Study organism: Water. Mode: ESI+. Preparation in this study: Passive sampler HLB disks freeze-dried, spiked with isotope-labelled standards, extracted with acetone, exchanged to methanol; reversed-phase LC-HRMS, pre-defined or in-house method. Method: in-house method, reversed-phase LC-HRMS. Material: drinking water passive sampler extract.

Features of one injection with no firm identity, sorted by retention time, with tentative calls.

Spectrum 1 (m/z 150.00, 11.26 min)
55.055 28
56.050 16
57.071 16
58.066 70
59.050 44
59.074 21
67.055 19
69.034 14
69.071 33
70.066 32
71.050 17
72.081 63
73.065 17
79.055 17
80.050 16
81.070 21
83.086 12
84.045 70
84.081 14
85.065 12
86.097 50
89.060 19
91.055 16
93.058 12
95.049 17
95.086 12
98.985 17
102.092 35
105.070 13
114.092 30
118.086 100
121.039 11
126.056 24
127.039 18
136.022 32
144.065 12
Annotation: Formula: undetermined. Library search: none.

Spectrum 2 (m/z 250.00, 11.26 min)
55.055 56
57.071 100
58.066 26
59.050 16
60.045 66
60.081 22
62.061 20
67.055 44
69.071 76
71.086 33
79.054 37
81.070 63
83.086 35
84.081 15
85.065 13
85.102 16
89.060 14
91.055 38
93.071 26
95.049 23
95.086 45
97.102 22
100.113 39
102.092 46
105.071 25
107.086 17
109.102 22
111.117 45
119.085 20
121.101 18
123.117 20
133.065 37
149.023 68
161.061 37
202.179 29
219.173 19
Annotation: Small ions: 95.049 C6H7O+. Formula: undetermined. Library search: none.

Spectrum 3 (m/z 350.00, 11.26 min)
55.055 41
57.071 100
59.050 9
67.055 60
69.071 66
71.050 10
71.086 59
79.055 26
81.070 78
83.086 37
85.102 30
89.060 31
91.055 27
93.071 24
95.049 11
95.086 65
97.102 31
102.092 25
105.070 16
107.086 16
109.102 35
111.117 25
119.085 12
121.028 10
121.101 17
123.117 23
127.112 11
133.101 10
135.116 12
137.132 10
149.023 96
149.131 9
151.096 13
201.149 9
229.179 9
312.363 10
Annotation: Small ions: 127.112 C8H15O+, 123.117 C9H15+, 119.085 C9H11+, 111.117 C8H15+, 109.102 C8H13+, 107.086 C8H11+, 105.070 C8H9+, 95.049 C6H7O+, 91.055 C7H7+, 89.060 C4H9O2+, 85.102 C6H13+, 83.086 C6H11+, 81.070 C6H9+. Formula: undetermined. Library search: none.

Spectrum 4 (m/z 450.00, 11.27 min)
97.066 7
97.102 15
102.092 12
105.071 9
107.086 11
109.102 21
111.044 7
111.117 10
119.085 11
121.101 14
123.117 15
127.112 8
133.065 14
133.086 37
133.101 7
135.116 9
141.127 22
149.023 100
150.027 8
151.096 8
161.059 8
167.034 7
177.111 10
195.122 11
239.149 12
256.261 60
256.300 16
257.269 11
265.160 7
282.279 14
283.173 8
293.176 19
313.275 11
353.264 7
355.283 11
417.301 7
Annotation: Small ions: 141.127 C9H17O+, 133.065 C9H9O+, 127.112 C8H15O+, 123.117 C9H15+, 119.085 C9H11+, 111.117 C8H15+, 107.086 C8H11+. Formula: undetermined. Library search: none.

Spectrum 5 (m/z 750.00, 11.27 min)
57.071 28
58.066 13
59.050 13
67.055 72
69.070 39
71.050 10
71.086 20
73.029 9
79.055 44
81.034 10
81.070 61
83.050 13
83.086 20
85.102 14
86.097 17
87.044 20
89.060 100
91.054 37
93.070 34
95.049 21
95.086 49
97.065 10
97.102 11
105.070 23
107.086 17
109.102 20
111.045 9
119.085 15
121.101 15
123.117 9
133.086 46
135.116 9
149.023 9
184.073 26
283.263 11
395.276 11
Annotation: Small ions: 123.117 C9H15+, 119.085 C9H11+, 109.102 C8H13+, 107.086 C8H11+, 105.070 C8H9+, 95.049 C6H7O+, 91.054 C7H7+, 89.060 C4H9O2+, 87.044 C4H7O2+, 86.097 C5H12N+, 85.102 C6H13+, 83.086 C6H11+, 81.070 C6H9+. Formula: undetermined. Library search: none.

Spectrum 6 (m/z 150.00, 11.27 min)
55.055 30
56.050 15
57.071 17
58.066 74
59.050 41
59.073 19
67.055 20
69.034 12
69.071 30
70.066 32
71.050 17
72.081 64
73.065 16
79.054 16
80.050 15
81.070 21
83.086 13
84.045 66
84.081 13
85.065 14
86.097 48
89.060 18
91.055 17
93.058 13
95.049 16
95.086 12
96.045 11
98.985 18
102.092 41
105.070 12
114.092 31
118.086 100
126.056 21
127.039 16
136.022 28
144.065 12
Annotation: Formula: undetermined. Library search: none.

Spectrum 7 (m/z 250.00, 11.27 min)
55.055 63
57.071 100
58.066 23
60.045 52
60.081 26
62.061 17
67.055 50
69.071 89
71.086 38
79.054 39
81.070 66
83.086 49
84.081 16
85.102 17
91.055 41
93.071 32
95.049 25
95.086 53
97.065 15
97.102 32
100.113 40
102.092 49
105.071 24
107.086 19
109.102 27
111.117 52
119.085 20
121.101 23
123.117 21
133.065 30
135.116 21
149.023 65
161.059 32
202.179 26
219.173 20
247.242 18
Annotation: Small ions: 95.049 C6H7O+. Formula: undetermined. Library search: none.

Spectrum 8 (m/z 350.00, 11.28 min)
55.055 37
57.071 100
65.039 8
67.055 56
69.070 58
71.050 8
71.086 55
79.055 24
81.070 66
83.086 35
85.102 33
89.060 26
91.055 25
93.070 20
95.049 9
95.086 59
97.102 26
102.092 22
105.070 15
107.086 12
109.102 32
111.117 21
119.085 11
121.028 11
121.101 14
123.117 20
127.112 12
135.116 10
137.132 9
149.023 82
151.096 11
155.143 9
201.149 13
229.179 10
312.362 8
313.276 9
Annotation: Small ions: 127.112 C8H15O+, 123.117 C9H15+, 119.085 C9H11+, 111.117 C8H15+, 109.102 C8H13+, 107.086 C8H11+, 95.049 C6H7O+, 91.055 C7H7+, 89.060 C4H9O2+, 85.102 C6H13+, 83.086 C6H11+, 81.070 C6H9+. Formula: undetermined. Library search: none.
